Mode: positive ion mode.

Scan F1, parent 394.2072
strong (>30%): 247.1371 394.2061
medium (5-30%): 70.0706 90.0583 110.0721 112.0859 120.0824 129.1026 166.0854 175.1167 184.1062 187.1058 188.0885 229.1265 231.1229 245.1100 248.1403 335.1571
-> Likely formula C18H27N5O5 ([M+H]+, ion C18H28N5O5+). RT = 3.3 min

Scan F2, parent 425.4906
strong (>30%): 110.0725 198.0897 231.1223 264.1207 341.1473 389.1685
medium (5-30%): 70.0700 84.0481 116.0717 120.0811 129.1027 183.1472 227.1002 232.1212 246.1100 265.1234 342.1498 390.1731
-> Low-mass fragments fit 116.0717 C5H10NO2+. No confident formula. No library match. RT = 3.4 min

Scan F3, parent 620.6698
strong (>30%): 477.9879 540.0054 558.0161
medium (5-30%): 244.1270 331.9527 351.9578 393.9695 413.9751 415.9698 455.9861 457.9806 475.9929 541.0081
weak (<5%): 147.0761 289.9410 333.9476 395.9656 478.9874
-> Reads as inorganic or metal-containing ion. RT = 3.4 min

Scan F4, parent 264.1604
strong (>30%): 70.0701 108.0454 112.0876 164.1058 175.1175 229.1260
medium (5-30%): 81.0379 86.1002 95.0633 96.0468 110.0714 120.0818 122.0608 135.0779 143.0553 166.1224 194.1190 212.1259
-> Precursor loses H2O + NH3 to 229.1260. No confident formula. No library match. RT = 3.5 min

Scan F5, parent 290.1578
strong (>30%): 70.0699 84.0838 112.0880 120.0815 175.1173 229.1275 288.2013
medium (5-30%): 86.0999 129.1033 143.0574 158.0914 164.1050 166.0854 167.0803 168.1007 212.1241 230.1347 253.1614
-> No confident formula. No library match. RT = 3.5 min

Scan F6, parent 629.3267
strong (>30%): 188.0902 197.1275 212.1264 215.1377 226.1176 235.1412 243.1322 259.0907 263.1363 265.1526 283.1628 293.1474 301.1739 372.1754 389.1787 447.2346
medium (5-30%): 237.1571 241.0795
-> No confident formula. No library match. RT = 3.8 min

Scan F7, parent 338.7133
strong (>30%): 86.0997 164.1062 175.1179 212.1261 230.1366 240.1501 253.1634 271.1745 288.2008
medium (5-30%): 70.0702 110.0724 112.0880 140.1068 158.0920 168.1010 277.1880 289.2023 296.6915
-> No confident formula. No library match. RT = 3.8 min

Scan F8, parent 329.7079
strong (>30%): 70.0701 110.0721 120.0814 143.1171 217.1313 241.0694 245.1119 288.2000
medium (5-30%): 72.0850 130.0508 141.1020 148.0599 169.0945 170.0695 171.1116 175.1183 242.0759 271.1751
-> No confident formula. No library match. RT = 3.8 min

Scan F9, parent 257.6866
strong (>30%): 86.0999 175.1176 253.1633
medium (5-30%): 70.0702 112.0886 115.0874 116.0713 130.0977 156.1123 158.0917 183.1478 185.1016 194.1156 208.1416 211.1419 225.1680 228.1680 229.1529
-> No confident formula. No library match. RT = 3.9 min

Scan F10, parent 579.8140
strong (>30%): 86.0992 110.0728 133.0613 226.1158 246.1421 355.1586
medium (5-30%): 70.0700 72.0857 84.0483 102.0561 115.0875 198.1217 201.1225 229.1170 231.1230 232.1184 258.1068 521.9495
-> Low-mass fragments fit 115.0875 C5H11N2O+, 102.0561 C4H8NO2+. No confident formula. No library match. RT = 3.9 min

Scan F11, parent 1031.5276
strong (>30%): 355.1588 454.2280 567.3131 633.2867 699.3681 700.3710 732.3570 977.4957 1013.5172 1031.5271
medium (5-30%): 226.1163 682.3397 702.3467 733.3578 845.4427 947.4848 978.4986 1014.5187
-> Precursor loses H2O to 1013.5172, 3 H2O to 977.4957. No confident formula. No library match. RT = 3.9 min

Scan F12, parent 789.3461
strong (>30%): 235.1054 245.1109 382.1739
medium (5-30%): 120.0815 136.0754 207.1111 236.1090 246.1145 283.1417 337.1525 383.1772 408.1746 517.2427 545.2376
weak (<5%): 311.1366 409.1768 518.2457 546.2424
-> Likely CC(N)C(=O)NC(Cc1ccc(O)cc1)C(=O)NC(Cc1ccccc1)C(=O)NC(Cc1ccc(O)cc1)C(=O)N1CCCC1C(=O)NC(CCC(=O)O)C(=O)O or a close isomer (C40H48N6O11, [M+H]+). Likely class: Polypeptides. RT = 4.0 min.
Chance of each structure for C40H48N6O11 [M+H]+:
  CC(N)C(=O)NC(Cc1ccc(O)cc1)C(=O)NC(Cc1ccccc1)C(=O)NC(Cc1ccc(O)cc1)C(=O)N1CCCC1C(=O)NC(CCC(=O)O)C(=O)O 76%
  not listed 24%
Peaks:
  120.0815 C8H10N+
  136.0754 C8H10NO+

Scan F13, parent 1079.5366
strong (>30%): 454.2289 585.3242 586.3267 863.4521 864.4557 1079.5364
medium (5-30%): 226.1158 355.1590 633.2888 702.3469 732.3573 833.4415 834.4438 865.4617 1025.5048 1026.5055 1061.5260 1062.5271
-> Precursor loses H2O to 1061.5260, 3 H2O to 1025.5048. No confident formula. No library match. RT = 4.1 min

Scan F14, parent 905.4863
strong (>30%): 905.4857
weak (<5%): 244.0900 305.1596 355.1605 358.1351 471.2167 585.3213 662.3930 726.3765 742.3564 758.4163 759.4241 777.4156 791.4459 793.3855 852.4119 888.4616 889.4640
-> Precursor loses NH3 to 888.4616. No confident formula. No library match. RT = 4.2 min

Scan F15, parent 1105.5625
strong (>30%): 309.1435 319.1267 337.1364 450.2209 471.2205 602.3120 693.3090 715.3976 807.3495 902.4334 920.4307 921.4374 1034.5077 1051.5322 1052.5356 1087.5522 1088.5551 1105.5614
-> Precursor loses H2O to 1087.5522, 3 H2O to 1051.5322. No confident formula. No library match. RT = 4.2 min

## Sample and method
Source given for the study: food metagenome
Instrument: maXis
Preparation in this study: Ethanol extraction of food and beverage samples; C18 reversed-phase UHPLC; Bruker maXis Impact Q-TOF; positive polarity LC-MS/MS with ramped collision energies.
Material: food and beverage
Extract: ethanol
Method: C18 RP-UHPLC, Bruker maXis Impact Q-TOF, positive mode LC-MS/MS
Title: Global Foodomics dataset 3500
